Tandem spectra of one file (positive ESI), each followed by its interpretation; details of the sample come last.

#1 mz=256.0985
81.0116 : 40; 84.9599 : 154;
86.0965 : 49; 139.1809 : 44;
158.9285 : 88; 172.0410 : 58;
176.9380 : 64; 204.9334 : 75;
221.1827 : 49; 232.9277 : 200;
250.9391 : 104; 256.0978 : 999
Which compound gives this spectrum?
Ion formula C10H19NNaO3S+; adduct and structure open. This ion alone may not settle the call. Observed at 161 s.

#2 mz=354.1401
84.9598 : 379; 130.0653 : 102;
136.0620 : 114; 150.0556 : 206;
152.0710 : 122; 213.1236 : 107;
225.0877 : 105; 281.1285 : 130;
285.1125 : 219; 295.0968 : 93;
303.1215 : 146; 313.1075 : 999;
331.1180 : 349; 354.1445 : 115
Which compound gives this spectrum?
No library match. No confident formula. Small ions: 152.0710 C8H10NO2+, 130.0653 C9H8N+. Observed at 131 s.

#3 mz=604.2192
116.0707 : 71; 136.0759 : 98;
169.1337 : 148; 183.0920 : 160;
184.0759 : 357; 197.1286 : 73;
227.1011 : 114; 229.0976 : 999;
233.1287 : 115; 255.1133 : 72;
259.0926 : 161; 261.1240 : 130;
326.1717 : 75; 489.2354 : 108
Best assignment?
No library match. No confident formula. Small ions: 136.0759 C8H10NO+, 116.0707 C5H10NO2+. Observed at 144 s.

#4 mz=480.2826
86.0966 : 98 [C5H12N+]; 116.0709 : 110 [C5H10NO2+];
127.0867 : 184 [C6H11N2O+]; 155.0817 : 999 [C7H11N2O2+];
158.1178 : 56 [C8H16NO2+]; 183.1495 : 919 [C10H19N2O+];
211.1444 : 155 [C11H19N2O2+]; 213.1237 : 165 [C10H17N2O3+];
240.1712 : 191 [C12H22N3O2+]; 252.1347 : 335 [C12H18N3O3+];
268.1655 : 85 [C13H22N3O3+]; 337.2240 : 919 [C17H29N4O3+];
365.2190 : 673 [C18H29N4O4+]; 480.2827 : 245 [C23H38N5O6+ (precursor)]
Annotation?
Tentatively CCC(C)C(NC(=O)C1CCCN1C(=O)CNC(=O)C1CCCN1)C(=O)N1CCCC1C(=O)O or a related isomer (C23H37N5O6, [M+H]+). Observed at 131 s.
Structure candidates for C23H37N5O6 [M+H]+, most likely first: CCC(C)C(NC(=O)C1CCCN1C(=O)CNC(=O)C1CCCN1)C(=O)N1CCCC1C(=O)O, p=0.57; CC(C)CC(NC(=O)C1CCCN1C(=O)CNC(=O)C1CCCN1)C(=O)N1CCCC1C(=O)O (in silico), p=0.03; not listed, p=0.40

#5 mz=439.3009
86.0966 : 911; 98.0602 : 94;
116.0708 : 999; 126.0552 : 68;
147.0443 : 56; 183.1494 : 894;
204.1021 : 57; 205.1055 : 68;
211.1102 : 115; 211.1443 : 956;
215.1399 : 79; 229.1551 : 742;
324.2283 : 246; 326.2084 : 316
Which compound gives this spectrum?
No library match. No confident formula. Small ions: 126.0552 C6H8NO2+, 116.0708 C5H10NO2+, 98.0602 C5H8NO+, 86.0966 C5H12N+. Commonly read as 86.0966 (leucine or isoleucine immonium), though other structures fit. Observed at 153 s.

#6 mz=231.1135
86.0603 : 454 [C4H8NO+]; 114.0552 : 999 [C5H8NO2+];
118.0653 : 337 [C8H8N+]; 130.0653 : 277 [C9H8N+ indolylmethyl (quinolinium)];
157.0763 : 300 [C10H9N2+ (C3H6O2 lost)]; 158.0603 : 295 [C10H8NO+ (C3H7NO lost)];
175.0869 : 725 [C10H11N2O+ (C3H4O lost)]; 185.1076 : 78 [C12H13N2+ (CH2O2 lost)];
213.1026 : 65 [C13H13N2O+ (H2O lost)]; 231.1134 : 82 [C13H15N2O2+ (precursor)]
What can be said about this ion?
Likely N-[2-(1H-indol-3-yl)-2-oxoethyl]propanamide, CCC(=O)NCC(=O)c1c[nH]c2ccccc12 (C13H14N2O2, [M+H]+). Class: Indoles and derivatives. Observed at 167 s.
Structure candidates for C13H14N2O2 [M+H]+, most likely first: N-[2-(1H-indol-3-yl)-2-oxoethyl]propanamide, CCC(=O)NCC(=O)c1c[nH]c2ccccc12, p=0.76; not listed, p=0.24

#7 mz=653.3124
86.0965 : 180 [C5H12N+]; 195.1127 : 362 [C10H15N2O2+];
199.1078 : 216 [C9H15N2O3+]; 217.1184 : 471 [C9H17N2O4+];
218.1220 : 156; 227.1030 : 362 [C10H15N2O4+];
230.1143 : 225 [C9H16N3O4+]; 296.1247 : 180 [C13H18N3O5+];
296.1620 : 200; 314.1715 : 626 [C14H24N3O5+];
315.1744 : 614 [C23H23O+]; 324.1556 : 449 [C15H22N3O5+];
358.1971 : 252 [C16H28N3O6+]; 455.2508 : 999
Best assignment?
C29H45N6O11+; most likely C29H44N6O11 as [M+H]+. No structure assigned. Observed at 143 s.

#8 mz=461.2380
86.0967 : 71 [C5H12N+]; 138.0529 : 216 [C5H9NNaO2+];
157.0978 : 140 [C7H13N2O2+]; 169.1339 : 70 [C9H17N2O+];
170.0610 : 73 [C11H8NO+]; 197.1293 : 46;
205.1021 : 70 [C16H13+]; 229.1551 : 909 [C11H21N2O3+];
235.1074 : 69 [C12H15N2O3+]; 251.1366 : 325;
264.1438 : 73 [C11H22NO6+]; 348.1900 : 999 [C16H27N3NaO4+];
362.2010 : 128; 364.1787 : 88
Best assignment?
Tentative composition C21H34N4NaO6+. This ion alone may not settle the call. Observed at 145 s.

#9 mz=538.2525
91.9047 : 110; 116.0709 : 139 [C5H10NO2+];
167.0820 : 175 [C8H11N2O2+]; 169.1337 : 106 [C9H17N2O+];
184.1080 : 167 [C8H14N3O2+]; 196.0603 : 148 [C9H10NO4+];
212.1033 : 999 [C9H14N3O3+]; 213.0883 : 97 [C9H13N2O4+];
229.1554 : 216 [C11H21N2O3+]; 230.1589 : 132;
326.2053 : 147; 327.1668 : 506;
327.2114 : 192; 328.2135 : 223
Which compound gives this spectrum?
Tentative composition C24H36N5O9+. This scan alone may not settle the call. Observed at 156 s.
Structure candidates for C24H35N5O9 [M+H]+, most likely first: CC(C)C(NC(=O)CNC(=O)C(Cc1ccccc1)NC(=O)C(CCC(=O)O)NC(=O)C(N)CO)C(=O)O (in silico), p=0.10; not listed, p=0.90

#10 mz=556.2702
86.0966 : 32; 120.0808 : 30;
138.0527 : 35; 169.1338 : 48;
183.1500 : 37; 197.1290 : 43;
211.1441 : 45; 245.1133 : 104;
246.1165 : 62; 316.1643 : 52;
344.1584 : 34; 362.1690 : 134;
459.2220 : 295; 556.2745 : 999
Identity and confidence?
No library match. Ranked ion formulas (unconfirmed): C22H42N3O13+ (100% of fragment height). Small ions: 169.1338 C9H17N2O+, 120.0808 C8H10N+, 86.0966 C5H12N+. Observed at 145 s.

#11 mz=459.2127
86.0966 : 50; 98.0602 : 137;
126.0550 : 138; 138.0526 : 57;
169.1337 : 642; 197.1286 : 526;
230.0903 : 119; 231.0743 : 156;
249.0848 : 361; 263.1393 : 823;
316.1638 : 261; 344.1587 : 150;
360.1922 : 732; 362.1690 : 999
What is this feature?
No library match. No confident formula. Small ions: 98.0602 C5H8NO+, 86.0966 C5H12N+. Observed at 142 s.

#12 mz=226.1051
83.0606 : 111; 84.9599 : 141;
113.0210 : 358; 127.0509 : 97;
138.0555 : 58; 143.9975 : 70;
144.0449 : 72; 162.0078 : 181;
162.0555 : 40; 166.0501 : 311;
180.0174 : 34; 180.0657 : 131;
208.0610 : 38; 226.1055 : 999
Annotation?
Ion formula C9H17NNaO4+; adduct and structure open. This ion alone may not settle the call. Observed at 132 s.

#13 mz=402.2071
86.0967 : 64 [C5H12N+]; 104.0531 : 57 [C4H10NS+];
112.0757 : 105 [C6H10NO+]; 116.0706 : 120 [C5H10NO2+];
129.1020 : 41 [C6H13N2O+]; 140.0708 : 155 [C7H10NO2+];
146.0634 : 42 [C6H12NOS+]; 183.1492 : 53 [C10H19N2O+];
229.1551 : 999 [C11H21N2O3+]; 285.0876 : 147
Identity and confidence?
C18H32N3O5S+; most likely C18H31N3O5S as [M+H]+. No structure assigned. Observed at 167 s.

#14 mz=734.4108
86.0967 : 274 [C5H12N+]; 126.0553 : 80 [C6H8NO2+];
171.1131 : 158 [C8H15N2O2+]; 199.1082 : 186 [C9H15N2O3+];
219.1342 : 124 [C9H19N2O4+]; 268.1658 : 146 [C13H22N3O3+];
278.1506 : 212 [C14H20N3O3+]; 296.1609 : 216;
314.1714 : 106; 316.1871 : 207;
391.2352 : 125; 395.2296 : 151;
413.2401 : 999; 419.2289 : 90
Identity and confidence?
Tentative composition C35H56N7O10+. Observed at 154 s.

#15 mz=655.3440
229.1540 : 17 [C11H21N2O3+]; 235.1057 : 26 [C10H16N2NaO3+];
316.1628 : 21; 326.2074 : 35 [C16H28N3O4+];
334.1748 : 25; 344.1587 : 17;
362.1686 : 49; 459.2218 : 125;
556.2743 : 333; 655.3435 : 999 [C31H48N6NaO8+ (precursor)]
What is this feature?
C31H48N6NaO8+; most likely C31H48N6O8 as [M+Na]+. No structure assigned. This ion alone may not settle the call. Observed at 160 s.

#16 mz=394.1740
84.0810 : 131 [C5H10N+]; 138.0527 : 36 [C5H9NNaO2+];
150.0528 : 35 [C6H9NNaO2+]; 200.0685 : 50 [C10H11NNaO2+];
279.1111 : 26 [C15H16N2NaO2+]; 297.1214 : 648 [C15H18N2NaO3+ (C5H7NO lost)];
311.1007 : 172 [C15H16N2NaO4+ (C5H9N lost)]; 394.1743 : 999 [C20H25N3NaO4+ (precursor)]
Best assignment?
C20H25N3NaO4+; most likely C20H25N3O4 as [M+Na]+. No structure assigned. Observed at 146 s.

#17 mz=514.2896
86.0967 : 415 [C5H12N+]; 116.0706 : 90 [C5H10NO2+];
120.0809 : 67 [C8H10N+]; 127.0868 : 176 [C6H11N2O+];
155.0817 : 500 [C7H11N2O2+]; 213.1241 : 50 [C10H17N2O3+];
217.1341 : 248 [C13H17N2O+]; 229.1551 : 999 [C11H21N2O3+];
245.1288 : 122 [C14H17N2O2+]; 252.0987 : 87 [C11H14N3O4+];
252.1346 : 80 [C12H18N3O3+]; 274.1558 : 47 [C15H20N3O2+];
371.2089 : 228 [C20H27N4O3+]; 399.2051 : 148 [C21H27N4O4+]
Annotation?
C23H40N5O8+; most likely C23H39N5O8 as [M+H]+. No structure assigned. This scan alone may not settle the call. Observed at 146 s.

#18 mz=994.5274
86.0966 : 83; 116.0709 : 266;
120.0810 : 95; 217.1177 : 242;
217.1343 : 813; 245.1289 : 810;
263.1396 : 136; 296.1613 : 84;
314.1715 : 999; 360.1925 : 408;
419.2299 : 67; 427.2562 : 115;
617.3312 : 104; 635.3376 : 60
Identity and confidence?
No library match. No confident formula. Small ions: 120.0810 C8H10N+, 116.0709 C5H10NO2+, 86.0966 C5H12N+. Observed at 136 s.

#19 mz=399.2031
86.0966 : 71 [C5H12N+]; 98.0601 : 133 [C5H8NO+];
126.0552 : 131 [C6H8NO2+]; 127.0865 : 50 [C6H11N2O+];
155.0818 : 75 [C7H11N2O2+]; 188.0709 : 158 [C11H10NO2+];
195.1132 : 78 [C10H15N2O2+]; 205.0974 : 199 [C11H13N2O2+];
229.1550 : 111 [C11H21N2O3+]; 256.1454 : 54 [C15H18N3O+];
284.1402 : 52 [C16H18N3O2+]; 286.1761 : 93;
302.1502 : 999 [C16H20N3O3+ (C5H7NO lost)]; 399.2038 : 724 [C21H27N4O4+ (precursor)]
Annotation?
Tentatively O=C(O)C(Cc1c[nH]c2ccccc12)NC(=O)C1CCCN1C(=O)C1CCCN1 or a related isomer (C21H26N4O4, [M+H]+). Observed at 140 s.
Structure candidates for C21H26N4O4 [M+H]+, most likely first: O=C(O)C(Cc1c[nH]c2ccccc12)NC(=O)C1CCCN1C(=O)C1CCCN1, p=0.41; not listed, p=0.59

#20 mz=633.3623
86.0966 : 181 [C5H12N+]; 126.0553 : 48 [C6H8NO2+];
183.1496 : 67 [C10H19N2O+]; 195.1128 : 42 [C10H15N2O2+];
211.1446 : 64 [C11H19N2O2+]; 215.1394 : 616 [C10H19N2O3+];
266.1866 : 73 [C14H24N3O2+]; 294.1817 : 48 [C15H24N3O3+];
312.1921 : 999 [C15H26N3O4+]; 391.2339 : 58;
419.2290 : 55 [C21H31N4O5+]; 425.2769 : 79 [C21H37N4O5+]
Best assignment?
C31H49N6O8+; most likely C31H48N6O8 as [M+H]+. No structure assigned. Observed at 160 s.

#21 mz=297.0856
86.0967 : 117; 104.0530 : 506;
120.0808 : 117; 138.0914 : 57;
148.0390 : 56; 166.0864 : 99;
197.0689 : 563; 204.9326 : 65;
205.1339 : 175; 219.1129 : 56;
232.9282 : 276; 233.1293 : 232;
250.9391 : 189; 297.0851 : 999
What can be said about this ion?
Ion formula C14H14N2NaO4+; adduct and structure open. This ion alone may not settle the call. Observed at 150 s.

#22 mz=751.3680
120.0809 : 247 [C8H10N+]; 136.0759 : 631 [C8H10NO+];
166.0865 : 546 [C9H12NO2+]; 169.1339 : 909 [C9H17N2O+];
181.0974 : 209 [C9H13N2O2+]; 197.1286 : 619 [C10H17N2O2+];
209.0921 : 207 [C10H13N2O3+]; 233.1288 : 622 [C13H17N2O2+];
261.1239 : 608 [C14H17N2O3+]; 263.1394 : 999 [C14H19N2O3+];
326.1721 : 538 [C15H24N3O5+]; 342.1807 : 254 [C19H24N3O3+];
489.2351 : 921 [C24H33N4O7+]; 751.3688 : 638 [C38H51N6O10+ (precursor)]
Identity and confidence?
[M+H]+ of C38H50N6O10; probably CC(C)C(NC(=O)C1CCCN1C(=O)C(N)Cc1ccc(O)cc1)C(=O)NC(CCC(=O)O)C(=O)N1CCCC1C(=O)NC(Cc1ccccc1)C(=O)O or a near isomer. Observed at 164 s.
Structure candidates for C38H50N6O10 [M+H]+, most likely first: CC(C)C(NC(=O)C1CCCN1C(=O)C(N)Cc1ccc(O)cc1)C(=O)NC(CCC(=O)O)C(=O)N1CCCC1C(=O)NC(Cc1ccccc1)C(=O)O, p=0.79; not listed, p=0.21

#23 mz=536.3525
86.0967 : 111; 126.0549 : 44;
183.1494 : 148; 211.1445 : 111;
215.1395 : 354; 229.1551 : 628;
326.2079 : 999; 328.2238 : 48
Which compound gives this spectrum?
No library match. Ranked ion formulas (unconfirmed): C29H50N3O4S+ (100% of fragment height). Small ions: 86.0967 C5H12N+. Observed at 161 s.

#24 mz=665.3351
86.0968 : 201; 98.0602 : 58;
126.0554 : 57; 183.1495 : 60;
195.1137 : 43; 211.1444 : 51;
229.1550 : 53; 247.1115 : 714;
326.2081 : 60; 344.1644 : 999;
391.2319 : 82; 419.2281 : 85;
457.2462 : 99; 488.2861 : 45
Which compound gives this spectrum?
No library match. No confident formula. Small ions: 126.0554 C6H8NO2+, 98.0602 C5H8NO+, 86.0968 C5H12N+. Commonly read as 86.0968 (leucine or isoleucine immonium), though other structures fit. Observed at 167 s.

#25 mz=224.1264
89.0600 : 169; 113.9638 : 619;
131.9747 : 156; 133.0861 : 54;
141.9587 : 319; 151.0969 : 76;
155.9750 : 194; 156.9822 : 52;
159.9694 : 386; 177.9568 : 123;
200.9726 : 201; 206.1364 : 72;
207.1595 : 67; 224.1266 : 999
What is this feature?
Ion formula C10H19NNaO3+; adduct and structure open. This ion alone may not settle the call. Some main peaks are unassigned, so the spectrum may be mixed. Observed at 164 s.

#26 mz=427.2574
83.0605 : 101 [C4H7N2+]; 86.0966 : 141 [C5H12N+];
127.0867 : 244 [C6H11N2O+]; 128.1071 : 432 [C7H14NO+];
139.1231 : 509 [C8H15N2+]; 155.0817 : 285 [C7H11N2O2+];
157.1341 : 67 [C8H17N2O+]; 167.1181 : 392 [C9H15N2O+];
185.1287 : 166 [C9H17N2O2+]; 195.1131 : 796 [C10H15N2O2+];
213.1237 : 271 [C10H17N2O3+]; 215.1394 : 999 [C10H19N2O3+];
272.1607 : 263 [C12H22N3O4+]; 314.1714 : 66 [C14H24N3O5+]
What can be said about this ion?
C20H35N4O6+; most likely C20H34N4O6 as [M+H]+. No structure assigned. Observed at 132 s.

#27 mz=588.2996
86.0967 : 128 [C5H12N+]; 120.0809 : 127 [C8H10N+];
150.0665 : 112 [C7H8N3O+]; 185.0921 : 106 [C8H13N2O3+];
199.1080 : 469 [C9H15N2O3+]; 217.1344 : 265 [C13H17N2O+];
227.1031 : 707 [C10H15N2O4+]; 229.1188 : 264 [C10H17N2O4+];
230.1133 : 232 [C9H16N3O4+]; 235.1561 : 122 [C12H19N4O+];
245.1328 : 106 [C19H17+]; 263.1526 : 144 [C15H21NO3+•];
326.1715 : 110 [C15H24N3O5+]; 344.1821 : 999 [C15H26N3O6+]
Identity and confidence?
C29H42N5O8+; most likely C29H41N5O8 as [M+H]+. No structure assigned. Observed at 156 s.
Structure candidates for C29H41N5O8 [M+H]+, most likely first: CC(C)C(NC(=O)C(CCC(=O)O)NC(=O)C1CCCN1C(=O)C(Cc1ccccc1)NC(=O)C1CCCN1)C(=O)O (in silico), p=0.22; not listed, p=0.78

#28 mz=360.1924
116.0708 : 318 [C5H10NO2+]; 120.0809 : 204 [C8H10N+];
217.1340 : 999 [C13H17N2O+]; 245.1289 : 461 [C14H17N2O2+];
263.1394 : 127 [C14H19N2O3+ (C5H7NO lost)]
Annotation?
[M+H]+ of C19H25N3O4; probably Pro-Phe-Pro, O=C(NC(Cc1ccccc1)C(=O)N1CCCC1C(=O)O)C1CCCN1 or a near isomer. Observed at 144 s.
Structure candidates for C19H25N3O4 [M+H]+, most likely first: Pro-Phe-Pro, O=C(NC(Cc1ccccc1)C(=O)N1CCCC1C(=O)O)C1CCCN1, p=0.74; Phe-Pro-Pro, NC(Cc1ccccc1)C(=O)N1CCCC1C(=O)N1CCCC1C(=O)O, p=0.08; not listed, p=0.18

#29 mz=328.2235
86.0966 : 85 [C5H12N+]; 169.1338 : 143 [C9H17N2O+];
197.1287 : 137 [C10H17N2O2+]; 229.1552 : 999 [C11H21N2O3+ (C5H9NO lost)];
328.2241 : 72 [C16H30N3O4+ (precursor)]
Annotation?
Tentatively Diprotin B, CC(C)CC(NC(=O)C1CCCN1C(=O)C(N)C(C)C)C(=O)O or a related isomer (C16H29N3O4, [M+H]+). Observed at 144 s.
Structure candidates for C16H29N3O4 [M+H]+, most likely first: CCC(C)C(NC(=O)C1CCCN1C(=O)C(N)C(C)C)C(=O)O, p=0.26; Diprotin B, CC(C)CC(NC(=O)C1CCCN1C(=O)C(N)C(C)C)C(=O)O, p=0.24; not listed, p=0.50

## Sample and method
Sample origin: Bacillus subtilis
Acquired on: Q Exactive
Study: Bacillus-Fungus interaction IV
Tags: metabolomics, microbial ecology, chemical ecology
Repository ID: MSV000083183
